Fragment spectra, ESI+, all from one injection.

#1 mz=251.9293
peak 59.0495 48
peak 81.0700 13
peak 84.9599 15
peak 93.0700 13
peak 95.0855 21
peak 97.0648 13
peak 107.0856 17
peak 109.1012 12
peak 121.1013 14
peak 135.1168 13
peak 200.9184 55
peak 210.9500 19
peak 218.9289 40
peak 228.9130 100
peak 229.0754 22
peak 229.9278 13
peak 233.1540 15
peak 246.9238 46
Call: Unknown. tR 0.4 min.

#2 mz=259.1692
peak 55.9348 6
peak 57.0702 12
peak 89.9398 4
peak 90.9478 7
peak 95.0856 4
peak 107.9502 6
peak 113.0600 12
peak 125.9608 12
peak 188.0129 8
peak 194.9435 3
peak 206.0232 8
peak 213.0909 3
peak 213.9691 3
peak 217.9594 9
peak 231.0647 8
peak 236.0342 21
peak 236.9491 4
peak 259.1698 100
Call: Ion formula probably C17H23O2+. tR 2.4 min.

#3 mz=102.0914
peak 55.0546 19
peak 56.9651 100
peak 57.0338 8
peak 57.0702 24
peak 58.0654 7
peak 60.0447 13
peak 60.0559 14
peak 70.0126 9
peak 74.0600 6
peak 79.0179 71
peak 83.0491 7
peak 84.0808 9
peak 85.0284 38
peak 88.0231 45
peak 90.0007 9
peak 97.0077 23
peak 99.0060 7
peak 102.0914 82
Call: Ion formula probably C5H12NO+. Some main peaks are unassigned, so the spectrum may be mixed. tR 0.2 min.

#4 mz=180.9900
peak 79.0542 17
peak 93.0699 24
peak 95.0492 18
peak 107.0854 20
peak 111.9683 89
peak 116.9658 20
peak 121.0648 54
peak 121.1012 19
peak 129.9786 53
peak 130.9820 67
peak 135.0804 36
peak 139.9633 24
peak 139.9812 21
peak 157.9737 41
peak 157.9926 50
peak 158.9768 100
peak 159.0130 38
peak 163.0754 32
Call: Unassigned. tR 0.5 min.

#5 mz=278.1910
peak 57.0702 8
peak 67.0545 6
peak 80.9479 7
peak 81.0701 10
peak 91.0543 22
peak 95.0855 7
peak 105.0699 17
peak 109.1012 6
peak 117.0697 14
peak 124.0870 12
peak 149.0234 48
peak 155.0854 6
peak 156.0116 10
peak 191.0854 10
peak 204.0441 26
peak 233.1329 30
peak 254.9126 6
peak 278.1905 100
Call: Ion formula C20H24N+; adduct and structure open. tR 1.2 min.
Assigned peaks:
  278.1905 = precursor
  233.1329 = C18H17+ loss of C2H7N
  191.0854 = C15H11+ loss of C5H13N
  155.0854 = C12H11+
  117.0697 = C9H9+
  109.1012 = C8H13+
  105.0699 = C8H9+
  95.0855 = C7H11+
  91.0543 = C7H7+
  81.0701 = C6H9+
  67.0545 = C5H7+
  57.0702 = C4H9+

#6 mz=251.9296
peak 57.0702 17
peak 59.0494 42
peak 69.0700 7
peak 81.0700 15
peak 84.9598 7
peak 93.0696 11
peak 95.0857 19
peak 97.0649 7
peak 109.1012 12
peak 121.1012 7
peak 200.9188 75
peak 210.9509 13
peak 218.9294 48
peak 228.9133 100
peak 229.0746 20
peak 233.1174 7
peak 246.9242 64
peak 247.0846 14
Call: Unknown. tR 2.4 min.

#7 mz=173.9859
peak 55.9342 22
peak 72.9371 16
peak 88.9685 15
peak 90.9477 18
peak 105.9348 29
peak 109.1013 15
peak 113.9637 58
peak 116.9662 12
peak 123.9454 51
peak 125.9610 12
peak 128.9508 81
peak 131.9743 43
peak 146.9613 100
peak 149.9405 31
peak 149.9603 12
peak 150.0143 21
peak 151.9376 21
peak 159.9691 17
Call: Likely inorganic or metal-containing ion. tR 0.3 min.

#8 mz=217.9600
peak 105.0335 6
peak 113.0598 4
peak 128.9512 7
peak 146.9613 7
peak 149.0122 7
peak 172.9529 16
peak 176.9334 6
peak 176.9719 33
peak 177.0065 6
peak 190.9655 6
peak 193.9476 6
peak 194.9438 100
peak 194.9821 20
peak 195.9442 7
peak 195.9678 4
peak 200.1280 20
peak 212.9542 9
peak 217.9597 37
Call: Likely inorganic or metal-containing ion. tR 1.1 min.

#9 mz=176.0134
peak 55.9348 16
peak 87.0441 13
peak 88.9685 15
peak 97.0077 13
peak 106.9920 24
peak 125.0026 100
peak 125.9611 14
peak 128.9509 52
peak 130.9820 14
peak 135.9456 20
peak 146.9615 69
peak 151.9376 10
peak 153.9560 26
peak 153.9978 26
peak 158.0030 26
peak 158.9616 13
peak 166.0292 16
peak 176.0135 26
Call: Neutral losses: H2O to 158.0030. tR 0.5 min.

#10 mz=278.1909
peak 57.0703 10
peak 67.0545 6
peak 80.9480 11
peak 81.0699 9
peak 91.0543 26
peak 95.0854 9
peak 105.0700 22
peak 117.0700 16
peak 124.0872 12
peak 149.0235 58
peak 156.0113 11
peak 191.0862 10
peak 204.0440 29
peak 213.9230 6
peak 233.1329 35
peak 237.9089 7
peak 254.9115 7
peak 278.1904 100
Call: Ion formula C20H24N+; adduct and structure open. Likely class: Dibenzocycloheptenes. tR 1.6 min.
Assigned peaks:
  278.1904 = precursor
  233.1329 = C18H17+ loss of C2H7N
  191.0862 = C15H11+ loss of C5H13N
  117.0700 = C9H9+
  105.0700 = C8H9+
  95.0854 = C7H11+
  91.0543 = C7H7+
  81.0699 = C6H9+
  67.0545 = C5H7+
  57.0703 = C4H9+

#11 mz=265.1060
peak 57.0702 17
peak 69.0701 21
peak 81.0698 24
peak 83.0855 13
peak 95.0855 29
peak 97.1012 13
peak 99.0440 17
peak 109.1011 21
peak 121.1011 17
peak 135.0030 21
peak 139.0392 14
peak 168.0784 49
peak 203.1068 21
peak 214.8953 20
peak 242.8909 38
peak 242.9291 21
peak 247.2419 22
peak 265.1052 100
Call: Small ions: 139.0392 C7H7O3+, 121.1011 C9H13+, 109.1011 C8H13+, 99.0440 C5H7O2+, 97.1012 C7H13+, 95.0855 C7H11+, 83.0855 C6H11+, 81.0698 C6H9+, 69.0701 C5H9+, 57.0702 C4H9+. tR 0.4 min.

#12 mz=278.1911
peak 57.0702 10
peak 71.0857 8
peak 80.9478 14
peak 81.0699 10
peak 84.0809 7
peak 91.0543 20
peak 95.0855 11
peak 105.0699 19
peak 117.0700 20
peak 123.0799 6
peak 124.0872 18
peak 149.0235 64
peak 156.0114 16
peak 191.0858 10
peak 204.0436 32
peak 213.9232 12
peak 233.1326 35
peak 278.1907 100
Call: Ion formula C20H24N+; adduct and structure open. tR 2.5 min.

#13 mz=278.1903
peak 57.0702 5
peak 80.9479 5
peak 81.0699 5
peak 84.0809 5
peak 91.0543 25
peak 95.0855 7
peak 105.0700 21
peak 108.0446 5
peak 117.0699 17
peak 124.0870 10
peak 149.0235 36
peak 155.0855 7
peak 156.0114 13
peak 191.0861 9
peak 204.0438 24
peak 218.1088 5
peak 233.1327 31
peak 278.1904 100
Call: Ion formula C20H24N+; adduct and structure open. tR 0.5 min.
Assigned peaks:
  278.1904 = precursor
  233.1327 = C18H17+ loss of C2H7N
  218.1088 = C17H14+•
  191.0861 = C15H11+ loss of C5H13N
  155.0855 = C12H11+
  117.0699 = C9H9+
  105.0700 = C8H9+
  95.0855 = C7H11+
  91.0543 = C7H7+
  84.0809 = C5H10N+
  81.0699 = C6H9+
  57.0702 = C4H9+

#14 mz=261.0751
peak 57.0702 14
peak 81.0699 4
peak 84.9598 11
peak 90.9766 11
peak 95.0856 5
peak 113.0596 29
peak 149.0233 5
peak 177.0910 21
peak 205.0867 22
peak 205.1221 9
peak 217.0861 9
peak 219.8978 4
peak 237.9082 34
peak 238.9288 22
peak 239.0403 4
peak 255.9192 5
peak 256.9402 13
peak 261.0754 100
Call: Ion formula C14H13O5+; adduct and structure open. This scan alone may not settle the call. tR 2.2 min.

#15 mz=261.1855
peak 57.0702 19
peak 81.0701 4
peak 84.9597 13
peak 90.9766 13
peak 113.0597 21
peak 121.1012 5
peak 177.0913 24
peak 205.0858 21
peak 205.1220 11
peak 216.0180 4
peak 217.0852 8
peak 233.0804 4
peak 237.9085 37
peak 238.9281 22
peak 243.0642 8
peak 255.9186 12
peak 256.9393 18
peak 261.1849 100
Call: Ion formula probably C17H25O2+. This scan alone may not settle the call. tR 1.6 min.

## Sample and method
Acquired on: Q Exactive
Run type: blank
Method: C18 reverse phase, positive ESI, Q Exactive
Dataset: Chemical and Genetic Fungal Diversity
MassIVE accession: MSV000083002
